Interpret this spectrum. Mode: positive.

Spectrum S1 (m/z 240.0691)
**s (30-100%)** 240.069 [C11H14NO3S+ (precursor)]
**m (5-30%)** 182.027 [C8H8NO2S+ loss of C3H6O] 194.063 [C10H12NOS+ loss of CH2O2] 197.014 [C8H7NO3S+•] 197.051 [C9H11NO2S+•] 209.050 [C10H11NO2S+•] 212.037 [C9H10NO3S+ loss of C2H4] 212.073 [C10H14NO2S+ loss of CO] 222.057 [C11H12NO2S+ loss of H2O] 225.044
Ion formula probably C11H14NO3S+. tR 3.1 min.
Candidates for C11H13NO3S [M+H]+, with the chance of each: Xanthiazone, CC1(C)C(CO)=CC(=O)C2=C1SCC(O)=N2, p=0.08 | 6,7-dimethoxy-2-methyl-4H-1,4-benzothiazin-3-one, COc1cc2c(cc1OC)SC(C)C(=O)N2, p=0.03 | none of these, p=0.89

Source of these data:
Source given for the study: environmental samples
Instrument: Q Exactive
Study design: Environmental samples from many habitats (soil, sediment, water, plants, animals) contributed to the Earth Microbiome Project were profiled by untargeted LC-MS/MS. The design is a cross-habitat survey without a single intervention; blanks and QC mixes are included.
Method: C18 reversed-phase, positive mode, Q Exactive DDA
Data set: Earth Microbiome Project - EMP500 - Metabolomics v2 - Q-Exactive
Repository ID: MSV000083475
